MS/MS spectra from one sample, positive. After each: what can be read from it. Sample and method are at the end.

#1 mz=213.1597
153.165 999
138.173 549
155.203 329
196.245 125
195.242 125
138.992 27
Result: Best ion formula, uncertain: C11H21N2O2+. Some main peaks are unassigned, so the spectrum may be mixed. Elutes at 88.9 min.

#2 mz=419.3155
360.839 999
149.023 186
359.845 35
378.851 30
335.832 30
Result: Best ion formula, uncertain: C26H43O4+. A better scan would help confirm this. Some main peaks are unassigned, so the spectrum may be mixed. Elutes at 88.9 min.

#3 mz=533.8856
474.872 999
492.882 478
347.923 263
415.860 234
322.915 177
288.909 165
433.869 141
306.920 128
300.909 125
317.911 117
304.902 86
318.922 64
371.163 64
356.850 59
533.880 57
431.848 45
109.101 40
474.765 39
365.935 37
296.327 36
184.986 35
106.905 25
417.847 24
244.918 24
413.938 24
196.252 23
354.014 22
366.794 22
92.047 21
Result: Reads as inorganic or metal-containing ion. Elutes at 88.9 min.

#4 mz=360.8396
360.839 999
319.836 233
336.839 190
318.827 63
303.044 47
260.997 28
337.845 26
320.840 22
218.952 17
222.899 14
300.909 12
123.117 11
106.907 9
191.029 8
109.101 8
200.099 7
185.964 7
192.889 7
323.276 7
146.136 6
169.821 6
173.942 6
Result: Reads as inorganic or metal-containing ion. Elutes at 89.0 min.

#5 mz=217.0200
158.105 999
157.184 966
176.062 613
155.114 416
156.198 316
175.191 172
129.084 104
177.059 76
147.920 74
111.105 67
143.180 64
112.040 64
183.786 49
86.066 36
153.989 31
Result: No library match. Formula: undetermined. Elutes at 89.0 min.

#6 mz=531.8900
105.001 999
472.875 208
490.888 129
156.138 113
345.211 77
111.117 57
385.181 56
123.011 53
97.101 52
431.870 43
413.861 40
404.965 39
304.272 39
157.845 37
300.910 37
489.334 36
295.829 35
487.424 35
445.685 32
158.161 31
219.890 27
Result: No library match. Formula: undetermined. By mass alone: 111.117 C8H15+, 97.101 C7H13+. Elutes at 89.0 min.

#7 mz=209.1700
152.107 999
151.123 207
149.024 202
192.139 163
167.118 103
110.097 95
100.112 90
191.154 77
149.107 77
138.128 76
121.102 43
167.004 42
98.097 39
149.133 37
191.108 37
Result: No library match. Formula: undetermined. Elutes at 89.1 min.

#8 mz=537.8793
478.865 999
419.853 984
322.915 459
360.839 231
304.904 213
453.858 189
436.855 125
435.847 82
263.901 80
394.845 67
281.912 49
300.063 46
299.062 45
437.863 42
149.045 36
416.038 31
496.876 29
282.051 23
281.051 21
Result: Reads as inorganic or metal-containing ion. Elutes at 89.1 min.

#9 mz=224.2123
164.143 999 C11H18N+
167.154 411 C10H19N2+
182.154 362
125.107 201 C7H13N2+
181.169 114 C11H21N2+
164.107 114
138.128 103 C9H16N+
207.186 99 C13H23N2+
98.096 87 C6H12N+
124.112 76 C8H14N+
110.097 73 C7H12N+
165.139 71 C10H17N2+
100.112 65 C6H14N+
127.123 62 C7H15N2+
152.143 61 C10H18N+
112.112 60 C7H14N+
153.139 58 C9H17N2+
141.139 54 C8H17N2+
167.117 48
113.107 37
126.091 36
122.097 33
139.124 30
111.080 22
126.129 21
155.154 21
206.164 20
Result: Likely formula C13H25N3 ([M+H]+, ion C13H26N3+). Elutes at 89.1 min.
Ranked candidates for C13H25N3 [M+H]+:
CC(C)C1N2CC3(C)CN1CC(C)(C2)C3N: 0.11
other: 0.89

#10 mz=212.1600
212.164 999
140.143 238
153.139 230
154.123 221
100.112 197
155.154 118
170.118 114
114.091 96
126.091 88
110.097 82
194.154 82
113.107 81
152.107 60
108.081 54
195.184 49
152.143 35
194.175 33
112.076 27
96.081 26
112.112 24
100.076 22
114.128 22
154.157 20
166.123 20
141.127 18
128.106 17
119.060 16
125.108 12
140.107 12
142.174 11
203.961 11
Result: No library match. Formula: undetermined. Elutes at 89.2 min.

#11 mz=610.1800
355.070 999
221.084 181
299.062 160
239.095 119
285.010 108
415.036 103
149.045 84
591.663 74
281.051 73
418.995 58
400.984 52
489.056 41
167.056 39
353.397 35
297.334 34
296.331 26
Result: Reads as siloxane background ion. A better scan would help confirm this. Elutes at 89.2 min.

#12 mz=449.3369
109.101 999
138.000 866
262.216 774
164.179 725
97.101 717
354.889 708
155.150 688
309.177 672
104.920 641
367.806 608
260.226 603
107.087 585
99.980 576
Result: Best ion formula, uncertain: C26H45N2O4+. Elutes at 89.3 min.

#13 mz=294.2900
294.291 999 C18H36N3+ precursor
140.143 660 C9H18N+
195.185 491 C12H23N2+
182.190 298 C12H24N+
237.232 204 C15H29N2+
180.174 175 C12H22N+
197.202 38 C12H25N2+
167.130 26
98.096 25
165.147 21
153.138 20
124.112 20
141.139 19
155.154 18
138.128 18
135.080 18
277.264 18
234.184 16
100.112 16
164.144 13
99.092 13
Result: Likely formula C18H35N3 ([M+H]+, ion C18H36N3+). Elutes at 89.5 min.

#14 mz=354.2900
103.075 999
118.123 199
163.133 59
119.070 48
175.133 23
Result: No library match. Formula: undetermined. By mass alone: 118.123 C6H16NO+. Elutes at 89.6 min.

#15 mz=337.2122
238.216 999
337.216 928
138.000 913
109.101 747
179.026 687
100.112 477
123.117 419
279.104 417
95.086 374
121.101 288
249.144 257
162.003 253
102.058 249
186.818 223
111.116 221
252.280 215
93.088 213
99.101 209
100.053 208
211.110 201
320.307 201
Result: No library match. Formula: undetermined. By mass alone: 123.117 C9H15+, 121.101 C9H13+, 111.116 C8H15+, 109.101 C8H13+, 100.112 C6H14N+, 95.086 C7H11+. Elutes at 89.6 min.

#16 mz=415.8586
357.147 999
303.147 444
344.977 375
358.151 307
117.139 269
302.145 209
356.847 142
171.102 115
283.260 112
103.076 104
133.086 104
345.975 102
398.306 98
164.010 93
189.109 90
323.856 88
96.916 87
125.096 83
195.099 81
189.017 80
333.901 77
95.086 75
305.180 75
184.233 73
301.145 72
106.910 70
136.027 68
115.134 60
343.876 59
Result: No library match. Formula: undetermined. By mass alone: 117.139 C6H17N2+, 95.086 C7H11+. Elutes at 89.8 min.

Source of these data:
Species: Homo sapiens
Instrument: LTQ Orbitrap Velos
Preparation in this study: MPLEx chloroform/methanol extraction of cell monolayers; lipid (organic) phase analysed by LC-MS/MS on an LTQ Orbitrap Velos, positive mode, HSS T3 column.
Sample: method: lipidomics LC-MS/MS positive mode, HSS T3 column, LTQ Orbitrap Velos; time: 0 h; material: primary human airway epithelial cells; treatment: icMERS-CoV infection
Title: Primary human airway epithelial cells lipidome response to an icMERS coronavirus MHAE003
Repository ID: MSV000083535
